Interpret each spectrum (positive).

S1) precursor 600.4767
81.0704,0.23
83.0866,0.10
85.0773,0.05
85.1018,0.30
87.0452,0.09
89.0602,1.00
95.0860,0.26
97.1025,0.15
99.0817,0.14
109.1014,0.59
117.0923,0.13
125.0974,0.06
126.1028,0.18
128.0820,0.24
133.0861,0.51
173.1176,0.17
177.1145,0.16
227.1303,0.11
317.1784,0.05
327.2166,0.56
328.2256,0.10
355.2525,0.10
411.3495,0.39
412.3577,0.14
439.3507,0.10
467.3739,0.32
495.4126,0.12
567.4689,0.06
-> Small ions: 173.1176 C9H17O3+, 133.0861 C6H13O3+, 128.0820 C5H10N3O+, 126.1028 C6H12N3+, 109.1014 C8H13+, 95.0860 C7H11+, 89.0602 C4H9O2+, 85.1018 C6H13+, 81.0704 C6H9+. Commonly read as 133.0861 (polyethylene glycol unit), 89.0602 (polyethylene glycol unit), though other structures fit. Formula: undetermined. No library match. Elutes at 399 s.

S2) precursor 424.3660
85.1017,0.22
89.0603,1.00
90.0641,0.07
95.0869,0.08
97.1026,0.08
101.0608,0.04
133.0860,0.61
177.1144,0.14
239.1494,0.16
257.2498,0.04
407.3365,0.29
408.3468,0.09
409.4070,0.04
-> Small ions: 133.0860 C6H13O3+, 89.0603 C4H9O2+, 85.1017 C6H13+. Commonly read as 133.0860 (polyethylene glycol unit), 89.0603 (polyethylene glycol unit), though other structures fit. Formula: undetermined. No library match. Elutes at 400 s.

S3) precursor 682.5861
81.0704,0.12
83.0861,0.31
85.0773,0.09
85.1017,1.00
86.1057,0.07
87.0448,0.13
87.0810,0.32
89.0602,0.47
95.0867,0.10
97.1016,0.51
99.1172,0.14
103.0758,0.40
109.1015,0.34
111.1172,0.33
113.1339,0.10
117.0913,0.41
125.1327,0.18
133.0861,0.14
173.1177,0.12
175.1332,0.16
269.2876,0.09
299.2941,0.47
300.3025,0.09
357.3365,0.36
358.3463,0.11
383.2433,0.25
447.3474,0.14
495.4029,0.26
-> Tentative composition C37H80NO9+. (p = 0.56). Elutes at 401 s.
Peak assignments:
- 81.0704 C6H9+
- 83.0861 C6H11+
- 85.1017 C6H13+
- 87.0448 C4H7O2+
- 87.0810 C5H11O+
- 97.1016 C7H13+
- 99.1172 C7H15+
- 103.0758 C5H11O2+
- 109.1015 C8H13+
- 111.1172 C8H15+
- 117.0913 C6H13O2+
- 125.1327 C9H17+
- 173.1177 C9H17O3+
- 175.1332 C9H19O3+
- 299.2941 C19H39O2+
- 357.3365 C22H45O3+
- 358.3463 C25H44N+

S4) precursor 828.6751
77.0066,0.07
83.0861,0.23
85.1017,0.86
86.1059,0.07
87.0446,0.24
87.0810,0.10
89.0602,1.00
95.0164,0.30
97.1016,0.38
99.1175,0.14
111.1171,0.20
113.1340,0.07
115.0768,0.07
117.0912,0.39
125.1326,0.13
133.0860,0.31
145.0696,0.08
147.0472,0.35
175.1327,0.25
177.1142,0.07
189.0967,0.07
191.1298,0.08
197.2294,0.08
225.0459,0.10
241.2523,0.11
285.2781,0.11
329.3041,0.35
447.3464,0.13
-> Tentative composition C44H94NO12+. This scan alone may not settle the call. (p = 0.70). Elutes at 401 s.
Peak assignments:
- 83.0861 C6H11+
- 85.1017 C6H13+
- 87.0446 C4H7O2+
- 87.0810 C5H11O+
- 97.1016 C7H13+
- 99.1175 C7H15+
- 111.1171 C8H15+
- 117.0912 C6H13O2+
- 125.1326 C9H17+
- 175.1327 C9H19O3+
- 241.2523 C16H33O+
- 285.2781 C18H37O2+
- 329.3041 C20H41O3+
- 447.3464 C28H47O4+

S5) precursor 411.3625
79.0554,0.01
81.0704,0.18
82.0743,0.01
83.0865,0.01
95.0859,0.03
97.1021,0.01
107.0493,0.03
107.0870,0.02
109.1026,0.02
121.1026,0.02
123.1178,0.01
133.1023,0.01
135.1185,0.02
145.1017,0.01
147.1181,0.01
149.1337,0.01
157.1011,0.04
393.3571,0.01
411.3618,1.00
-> Tentative composition C29H47O+. Another ion of the same compound would help confirm this. (p = 0.64). Elutes at 406 s.
Peak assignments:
- 81.0704 C6H9+
- 83.0865 C6H11+
- 95.0859 C7H11+
- 97.1021 C7H13+
- 107.0493 C7H7O+
- 123.1178 C9H15+
- 133.1023 C10H13+
- 145.1017 C11H13+
- 157.1011 C12H13+
- 411.3618 C29H47O+ (precursor)

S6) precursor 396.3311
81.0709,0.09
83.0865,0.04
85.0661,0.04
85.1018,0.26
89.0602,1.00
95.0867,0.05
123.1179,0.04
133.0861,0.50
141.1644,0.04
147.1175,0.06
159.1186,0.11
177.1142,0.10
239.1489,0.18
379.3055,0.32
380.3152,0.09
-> [M+NH4]+ of C20H42O6; a weak lead is 2-[2-[2-[2-(2-decoxyethoxy)ethoxy]ethoxy]ethoxy]ethanol, CCCCCCCCCCOCCOCCOCCOCCOCCO or something close to it. Class: Organooxygen compounds. (p = 0.52). Elutes at 406 s.
Peak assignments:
- 81.0709 C6H9+
- 83.0865 C6H11+
- 85.1018 C6H13+
- 89.0602 C4H9O2+
- 123.1179 C9H15+
- 133.0861 C6H13O3+
- 141.1644 C10H21+
- 147.1175 C11H15+
- 239.1489 C10H23O6+
- 379.3055 C20H43O6+
Candidates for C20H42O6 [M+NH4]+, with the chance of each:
- 2-[2-[2-[2-(2-decoxyethoxy)ethoxy]ethoxy]ethoxy]ethanol, CCCCCCCCCCOCCOCCOCCOCCOCCO, p=31%
- CCCCC(C)CCCCOCCOCCOCCOCCOCCO, p=6%
- CCCCCCC(C)CCOCCOCCOCCOCCOCCO, p=5%
- CC(C)CCCCCCCOCCOCCOCCOCCOCCO, p=4%
- CCCCCC(C)CCCOCCOCCOCCOCCOCCO, p=4%
- something else, p=50%

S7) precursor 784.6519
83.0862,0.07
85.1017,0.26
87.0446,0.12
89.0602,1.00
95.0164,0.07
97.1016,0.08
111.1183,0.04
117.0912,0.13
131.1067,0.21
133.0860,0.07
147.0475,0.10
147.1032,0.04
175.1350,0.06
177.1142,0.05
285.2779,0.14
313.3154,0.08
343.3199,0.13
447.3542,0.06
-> Tentative composition C42H90NO11+. (p = 0.60). Elutes at 407 s.
Peak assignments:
- 83.0862 C6H11+
- 85.1017 C6H13+
- 87.0446 C4H7O2+
- 97.1016 C7H13+
- 117.0912 C6H13O2+
- 131.1067 C7H15O2+
- 285.2779 C18H37O2+
- 343.3199 C21H43O3+

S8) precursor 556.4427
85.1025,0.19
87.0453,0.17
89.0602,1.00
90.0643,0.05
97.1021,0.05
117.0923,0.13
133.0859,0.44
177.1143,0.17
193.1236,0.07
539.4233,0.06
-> Tentative composition C28H62NO9+. The call may need more than this one scan. (p = 0.72). Elutes at 410 s.
Peak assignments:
- 89.0602 C4H9O2+
- 97.1021 C7H13+
- 133.0859 C6H13O3+
- 177.1143 C11H15NO+•
Candidates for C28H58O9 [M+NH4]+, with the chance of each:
- Octaethylene glycol monododecyl ether, CCCCCCCCCCCCOCCOCCOCCOCCOCCOCCOCCOCCO, p=26%
- CCCCCCCCCCOCC(C)OCC(C)OCCOCCOCCOCCOCCOCCO, p=4%
- something else, p=70%

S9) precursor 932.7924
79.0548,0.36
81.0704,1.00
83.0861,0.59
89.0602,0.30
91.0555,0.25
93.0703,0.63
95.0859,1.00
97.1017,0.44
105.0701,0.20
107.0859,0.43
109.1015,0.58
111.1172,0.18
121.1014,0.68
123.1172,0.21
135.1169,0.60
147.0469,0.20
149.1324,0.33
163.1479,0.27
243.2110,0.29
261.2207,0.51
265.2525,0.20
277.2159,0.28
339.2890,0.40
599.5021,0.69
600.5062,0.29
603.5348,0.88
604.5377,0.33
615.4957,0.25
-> Tentative composition C57H106NO8+. Elutes at 411 s.
Peak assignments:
- 79.0548 C6H7+
- 81.0704 C6H9+
- 83.0861 C6H11+
- 93.0703 C7H9+
- 95.0859 C7H11+
- 97.1017 C7H13+
- 105.0701 C8H9+
- 107.0859 C8H11+
- 109.1015 C8H13+
- 111.1172 C8H15+
- 121.1014 C9H13+
- 123.1172 C9H15+
- 135.1169 C10H15+
- 149.1324 C11H17+
- 163.1479 C12H19+
- 243.2110 C18H27+
- 261.2207 C18H29O+
- 265.2525 C18H33O+
- 277.2159 C18H29O2+
- 339.2890 C21H39O3+
- 599.5021 C39H67O4+
- 603.5348 C39H71O4+

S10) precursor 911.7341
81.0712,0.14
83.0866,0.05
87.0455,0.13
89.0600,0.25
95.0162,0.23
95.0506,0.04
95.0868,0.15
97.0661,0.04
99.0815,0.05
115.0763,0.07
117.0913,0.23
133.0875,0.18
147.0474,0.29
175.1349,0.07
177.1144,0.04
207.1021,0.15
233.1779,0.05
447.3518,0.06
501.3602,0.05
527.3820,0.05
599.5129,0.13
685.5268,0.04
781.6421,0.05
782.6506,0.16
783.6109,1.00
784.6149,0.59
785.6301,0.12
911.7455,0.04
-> Tentative composition C55H100NaO8+. Another ion of the same compound would help confirm this. Elutes at 412 s.

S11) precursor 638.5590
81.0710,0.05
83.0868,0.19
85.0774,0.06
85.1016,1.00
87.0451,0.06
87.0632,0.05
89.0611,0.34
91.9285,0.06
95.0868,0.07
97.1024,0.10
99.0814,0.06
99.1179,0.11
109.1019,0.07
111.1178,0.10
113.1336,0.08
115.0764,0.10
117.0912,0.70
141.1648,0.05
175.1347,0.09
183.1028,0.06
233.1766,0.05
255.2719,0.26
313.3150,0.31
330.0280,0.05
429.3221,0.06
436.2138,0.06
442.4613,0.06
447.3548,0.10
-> Small ions: 117.0912 C6H13O2+, 109.1019 C8H13+, 85.1016 C6H13+. Formula: undetermined. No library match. Elutes at 412 s.

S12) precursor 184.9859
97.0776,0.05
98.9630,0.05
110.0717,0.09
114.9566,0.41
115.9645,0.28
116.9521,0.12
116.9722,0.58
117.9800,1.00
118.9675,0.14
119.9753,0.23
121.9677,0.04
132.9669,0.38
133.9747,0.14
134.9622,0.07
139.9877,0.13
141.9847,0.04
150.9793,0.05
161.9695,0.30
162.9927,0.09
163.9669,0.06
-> Reads as inorganic or metal-containing ion. (p = 0.80). Elutes at 413 s.

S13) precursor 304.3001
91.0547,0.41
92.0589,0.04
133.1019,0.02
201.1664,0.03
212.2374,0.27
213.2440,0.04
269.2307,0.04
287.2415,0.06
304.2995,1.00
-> Ion formula C21H38N+; adduct and structure open. This scan alone may not settle the call. (p = 0.97). Elutes at 414 s.
Peak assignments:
- 91.0547 C7H7+
- 133.1019 C10H13+
- 212.2374 C14H30N+
- 304.2995 C21H38N+ (precursor)

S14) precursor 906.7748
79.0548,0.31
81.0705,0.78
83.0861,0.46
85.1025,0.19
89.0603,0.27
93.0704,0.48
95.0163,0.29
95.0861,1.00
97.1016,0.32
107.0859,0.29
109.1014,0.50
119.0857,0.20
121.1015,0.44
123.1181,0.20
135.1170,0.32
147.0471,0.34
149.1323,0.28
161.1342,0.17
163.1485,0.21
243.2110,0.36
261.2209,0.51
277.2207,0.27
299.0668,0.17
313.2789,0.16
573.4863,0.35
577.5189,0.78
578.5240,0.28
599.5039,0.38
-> Tentative composition C55H104NO8+. Elutes at 417 s.
Peak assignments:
- 79.0548 C6H7+
- 81.0705 C6H9+
- 83.0861 C6H11+
- 93.0704 C7H9+
- 95.0861 C7H11+
- 97.1016 C7H13+
- 107.0859 C8H11+
- 109.1014 C8H13+
- 119.0857 C9H11+
- 121.1015 C9H13+
- 135.1170 C10H15+
- 149.1323 C11H17+
- 163.1485 C12H19+
- 243.2110 C18H27+
- 261.2209 C18H29O+
- 573.4863 C37H65O4+
- 577.5189 C37H69O4+

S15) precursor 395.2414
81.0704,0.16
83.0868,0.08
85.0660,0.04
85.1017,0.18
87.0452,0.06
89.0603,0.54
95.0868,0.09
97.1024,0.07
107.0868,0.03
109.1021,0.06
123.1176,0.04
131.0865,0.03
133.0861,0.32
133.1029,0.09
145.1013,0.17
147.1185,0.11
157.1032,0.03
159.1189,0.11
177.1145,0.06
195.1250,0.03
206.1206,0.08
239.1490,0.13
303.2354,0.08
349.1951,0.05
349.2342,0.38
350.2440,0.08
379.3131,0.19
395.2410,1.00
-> Tentative composition C20H36NaO6+. This scan alone may not settle the call. (p = 0.58). Elutes at 419 s.
Peak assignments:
- 81.0704 C6H9+
- 85.1017 C6H13+
- 89.0603 C4H9O2+
- 109.1021 C8H13+
- 123.1176 C9H15+
- 131.0865 C10H11+
- 133.0861 C6H13O3+
- 145.1013 C11H13+
- 239.1490 C10H23O6+
- 349.2342 C19H34NaO4+
- 395.2410 C20H36NaO6+ (precursor)

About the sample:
Source given for the study: environmental samples
MS platform: Q-Exactive
Preparation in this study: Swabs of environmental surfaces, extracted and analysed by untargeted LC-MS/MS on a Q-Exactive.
Setting: human habitat
Material: environmental swab
Project: MS Human Habitat Group 2
Tags: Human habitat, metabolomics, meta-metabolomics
